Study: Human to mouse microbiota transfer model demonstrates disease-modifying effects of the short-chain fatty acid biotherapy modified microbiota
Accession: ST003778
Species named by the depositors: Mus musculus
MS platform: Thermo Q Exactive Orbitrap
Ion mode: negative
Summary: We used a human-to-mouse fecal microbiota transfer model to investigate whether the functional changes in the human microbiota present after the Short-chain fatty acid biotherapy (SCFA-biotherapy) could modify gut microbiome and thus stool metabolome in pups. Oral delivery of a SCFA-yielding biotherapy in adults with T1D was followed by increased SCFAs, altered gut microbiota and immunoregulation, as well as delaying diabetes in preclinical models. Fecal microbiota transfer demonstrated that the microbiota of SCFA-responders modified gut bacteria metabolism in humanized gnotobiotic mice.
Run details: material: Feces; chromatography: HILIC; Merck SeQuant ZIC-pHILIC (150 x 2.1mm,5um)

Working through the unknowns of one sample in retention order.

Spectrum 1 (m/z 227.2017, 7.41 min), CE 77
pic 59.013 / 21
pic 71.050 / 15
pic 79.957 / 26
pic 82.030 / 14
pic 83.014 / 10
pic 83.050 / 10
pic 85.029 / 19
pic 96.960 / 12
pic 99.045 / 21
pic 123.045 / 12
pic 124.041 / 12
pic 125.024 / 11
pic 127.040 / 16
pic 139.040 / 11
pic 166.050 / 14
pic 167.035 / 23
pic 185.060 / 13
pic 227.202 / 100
Best ion formula, uncertain: C14H27O2-. The spectrum may be mixed.

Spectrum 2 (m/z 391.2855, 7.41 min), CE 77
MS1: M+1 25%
pic 61.988 / 16
pic 69.034 / 2 "C4H5O-"
pic 79.957 / 4
pic 80.965 / 5
pic 123.045 / 3 "C7H7O2-"
pic 207.067 / 1 "C11H11O4-"
pic 327.269 / 6 "C23H35O- loss of CH2O2 + H2O"
pic 329.103 / 4
pic 343.264 / 9 "C23H35O2- loss of CH4O2"
pic 344.266 / 3
pic 345.279 / 13 "C23H37O2- loss of CH2O2"
pic 346.283 / 3
pic 347.295 / 2 "C23H39O2- loss of CO2"
pic 355.264 / 3 "C24H35O2- loss of 2 H2O"
pic 365.306 / 1
pic 373.274 / 1 "C24H37O3- loss of H2O"
pic 389.269 / 1
pic 391.285 / 100 "C24H39O4- (precursor)"
The ion is C24H39O4-. Likely class: Steroids and steroid derivatives.

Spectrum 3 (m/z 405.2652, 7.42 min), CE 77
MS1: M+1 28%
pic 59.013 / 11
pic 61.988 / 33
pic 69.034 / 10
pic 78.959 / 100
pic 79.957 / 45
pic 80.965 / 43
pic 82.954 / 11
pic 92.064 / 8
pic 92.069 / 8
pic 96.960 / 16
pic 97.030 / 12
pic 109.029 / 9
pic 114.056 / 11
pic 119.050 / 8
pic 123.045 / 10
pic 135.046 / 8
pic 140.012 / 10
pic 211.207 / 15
The ion is C24H37O5-. This scan alone may not settle the call. Much of the strong signal is not assigned to this ion.

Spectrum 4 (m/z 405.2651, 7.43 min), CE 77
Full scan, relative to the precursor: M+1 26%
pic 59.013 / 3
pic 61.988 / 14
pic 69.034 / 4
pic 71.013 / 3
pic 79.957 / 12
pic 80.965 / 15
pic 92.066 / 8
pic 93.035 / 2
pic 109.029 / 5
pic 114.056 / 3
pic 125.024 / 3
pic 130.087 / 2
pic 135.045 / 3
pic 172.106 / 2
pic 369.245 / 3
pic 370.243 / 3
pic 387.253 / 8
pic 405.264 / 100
The ion is C24H37O5-. This scan alone may not settle the call.

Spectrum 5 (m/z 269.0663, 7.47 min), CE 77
pic 63.024 / 64 "C5H3-"
pic 65.003 / 81 "C4HO-"
pic 91.019 / 26
pic 107.014 / 43
pic 117.034 / 38 "C8H5O-"
pic 123.045 / 32 "C7H7O2-"
pic 125.024 / 22 "C6H5O3-"
pic 132.022 / 35
pic 133.029 / 100 "C8H5O2-"
pic 135.045 / 31 "C8H7O2-"
pic 139.040 / 28 "C7H7O3-"
pic 159.045 / 43 "C10H7O2-"
pic 180.058 / 21
pic 181.065 / 24
pic 183.045 / 22
pic 201.055 / 25
pic 224.048 / 28
pic 225.055 / 21
Best ion formula, uncertain: C12H13O7-. The spectrum may be mixed.

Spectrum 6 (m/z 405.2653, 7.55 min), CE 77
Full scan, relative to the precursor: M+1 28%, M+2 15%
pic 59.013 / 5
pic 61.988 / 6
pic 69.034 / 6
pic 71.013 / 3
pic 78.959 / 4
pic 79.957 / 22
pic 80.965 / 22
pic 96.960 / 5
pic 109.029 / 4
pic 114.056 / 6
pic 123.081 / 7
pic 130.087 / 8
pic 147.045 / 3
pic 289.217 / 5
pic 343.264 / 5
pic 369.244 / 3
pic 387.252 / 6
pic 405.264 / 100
The ion is C24H37O5-.

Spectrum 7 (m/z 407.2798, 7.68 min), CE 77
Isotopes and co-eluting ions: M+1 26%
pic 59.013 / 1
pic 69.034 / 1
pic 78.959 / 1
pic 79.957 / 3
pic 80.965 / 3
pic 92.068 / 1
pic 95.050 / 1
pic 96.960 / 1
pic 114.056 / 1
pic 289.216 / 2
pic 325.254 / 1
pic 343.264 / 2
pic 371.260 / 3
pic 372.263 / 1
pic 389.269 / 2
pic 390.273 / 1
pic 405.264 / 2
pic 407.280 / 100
The ion is C24H39O5-.

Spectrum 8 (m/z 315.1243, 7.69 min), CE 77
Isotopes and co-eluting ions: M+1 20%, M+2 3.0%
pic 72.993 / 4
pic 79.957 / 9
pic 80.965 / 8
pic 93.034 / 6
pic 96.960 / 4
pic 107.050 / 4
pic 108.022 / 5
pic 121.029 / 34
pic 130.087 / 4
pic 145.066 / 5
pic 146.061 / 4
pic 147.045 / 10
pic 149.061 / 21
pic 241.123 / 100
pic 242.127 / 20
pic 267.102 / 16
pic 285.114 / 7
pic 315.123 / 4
Precursor loses C2H2O3 to 241.123. By mass alone: 93.034 C6H5O-. No confident formula. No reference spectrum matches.

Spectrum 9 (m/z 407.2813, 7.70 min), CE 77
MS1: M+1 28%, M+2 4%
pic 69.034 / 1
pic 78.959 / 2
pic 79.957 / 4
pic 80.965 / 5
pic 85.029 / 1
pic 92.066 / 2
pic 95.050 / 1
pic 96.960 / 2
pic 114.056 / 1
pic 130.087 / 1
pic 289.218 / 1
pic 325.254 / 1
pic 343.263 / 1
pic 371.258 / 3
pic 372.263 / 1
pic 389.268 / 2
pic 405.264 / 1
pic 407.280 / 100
The ion is C24H39O5-.

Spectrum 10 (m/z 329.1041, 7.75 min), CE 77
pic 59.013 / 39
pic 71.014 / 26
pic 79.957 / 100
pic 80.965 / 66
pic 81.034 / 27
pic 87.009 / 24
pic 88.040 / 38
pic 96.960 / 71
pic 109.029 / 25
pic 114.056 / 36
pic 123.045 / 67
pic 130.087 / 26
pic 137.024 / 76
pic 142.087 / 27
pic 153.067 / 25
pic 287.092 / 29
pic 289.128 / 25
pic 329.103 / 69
By mass alone: 153.067 C7H9N2O2-, 142.087 C7H12NO2-, 130.087 C6H12NO2-, 123.045 C7H7O2-, 114.056 C5H8NO2-, 109.029 C6H5O2-, 88.040 C3H6NO2-, 87.009 C3H3O3-, 81.034 C5H5O-, 71.014 C3H3O2-, 59.013 C2H3O2-. No confident formula. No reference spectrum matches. The spectrum may be mixed.

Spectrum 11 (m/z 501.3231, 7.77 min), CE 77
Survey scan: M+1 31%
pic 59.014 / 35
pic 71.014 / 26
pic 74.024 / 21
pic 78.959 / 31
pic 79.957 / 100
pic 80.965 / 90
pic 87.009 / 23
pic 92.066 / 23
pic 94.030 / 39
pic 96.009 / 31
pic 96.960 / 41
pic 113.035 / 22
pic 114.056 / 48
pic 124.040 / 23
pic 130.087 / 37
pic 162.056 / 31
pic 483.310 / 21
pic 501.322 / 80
The ion is C30H45O6-. This scan alone may not settle the call. Much of the strong signal is not assigned to this ion.

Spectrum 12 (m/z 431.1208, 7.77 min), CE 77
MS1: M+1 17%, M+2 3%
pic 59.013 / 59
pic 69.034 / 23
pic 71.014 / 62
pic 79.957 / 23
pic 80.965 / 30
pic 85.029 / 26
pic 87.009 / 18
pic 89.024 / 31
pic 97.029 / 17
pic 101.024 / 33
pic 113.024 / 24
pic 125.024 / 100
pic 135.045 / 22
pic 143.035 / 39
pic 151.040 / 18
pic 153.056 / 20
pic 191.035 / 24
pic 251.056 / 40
Formula candidates: C19H19N4O8- 0.63. If right, neutral C19H20N4O8, [M-H]-. Assuming C19H19N4O8-: fragments: 251.056 C12H11O6-, 153.056 C8H9O3-, 151.040 C8H7O3-, 143.035 C6H7O4-, 135.045 C8H7O2-, 125.024 C6H5O3-, 113.024 C5H5O3-, 101.024 C4H5O3-, 97.029 C5H5O2-, 89.024 C3H5O3-, 87.009 C3H3O3-, 85.029 C4H5O2-, 71.014 C3H3O2-, 69.034 C4H5O-, 59.013 C2H3O2-. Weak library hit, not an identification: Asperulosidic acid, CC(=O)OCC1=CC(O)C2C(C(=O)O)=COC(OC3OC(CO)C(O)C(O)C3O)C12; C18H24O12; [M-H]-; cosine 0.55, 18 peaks. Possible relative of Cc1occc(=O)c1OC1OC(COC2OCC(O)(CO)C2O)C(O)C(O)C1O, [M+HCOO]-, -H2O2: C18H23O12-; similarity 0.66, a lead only.

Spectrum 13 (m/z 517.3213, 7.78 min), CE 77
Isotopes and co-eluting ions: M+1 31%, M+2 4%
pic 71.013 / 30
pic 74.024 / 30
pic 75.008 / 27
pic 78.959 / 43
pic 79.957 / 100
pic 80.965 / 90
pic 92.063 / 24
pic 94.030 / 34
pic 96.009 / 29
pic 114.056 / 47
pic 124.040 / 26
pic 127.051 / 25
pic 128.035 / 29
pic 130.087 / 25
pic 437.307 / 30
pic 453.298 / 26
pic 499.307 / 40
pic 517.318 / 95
By mass alone: 130.087 C6H12NO2-, 128.035 C5H6NO3-, 127.051 C5H7N2O2-, 124.040 C6H6NO2-, 114.056 C5H8NO2-, 96.009 C4H2NO2-, 94.030 C5H4NO-, 75.008 C2H3O3-, 74.024 C2H4NO2-, 71.013 C3H3O2-. Often a marker: 74.024 (glycinate); isomers are possible. No confident formula. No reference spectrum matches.

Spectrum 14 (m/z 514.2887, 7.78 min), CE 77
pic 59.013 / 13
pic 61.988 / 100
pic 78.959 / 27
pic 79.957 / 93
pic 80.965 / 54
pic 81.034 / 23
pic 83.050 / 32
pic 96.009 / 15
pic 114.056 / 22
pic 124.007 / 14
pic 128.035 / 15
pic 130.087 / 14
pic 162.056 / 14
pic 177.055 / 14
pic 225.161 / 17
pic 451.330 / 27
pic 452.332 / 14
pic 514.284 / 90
By mass alone: 130.087 C6H12NO2-, 128.035 C5H6NO3-, 114.056 C5H8NO2-, 96.009 C4H2NO2-, 83.050 C5H7O-, 81.034 C5H5O-, 59.013 C2H3O2-. No confident formula. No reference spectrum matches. The spectrum may be mixed.

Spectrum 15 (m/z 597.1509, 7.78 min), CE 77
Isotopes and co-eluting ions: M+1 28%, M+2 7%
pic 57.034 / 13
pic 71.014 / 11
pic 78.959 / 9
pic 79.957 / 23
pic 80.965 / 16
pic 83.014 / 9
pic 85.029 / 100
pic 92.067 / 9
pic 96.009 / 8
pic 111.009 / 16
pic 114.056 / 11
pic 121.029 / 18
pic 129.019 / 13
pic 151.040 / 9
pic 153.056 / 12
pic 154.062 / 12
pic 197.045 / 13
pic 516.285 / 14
By mass alone: 154.062 C6H8N3O2-, 153.056 C8H9O3-, 114.056 C5H8NO2-, 111.009 C5H3O3-, 96.009 C4H2NO2-, 85.029 C4H5O2-, 83.014 C4H3O2-, 71.014 C3H3O2-, 57.034 C3H5O-. No confident formula. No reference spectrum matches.
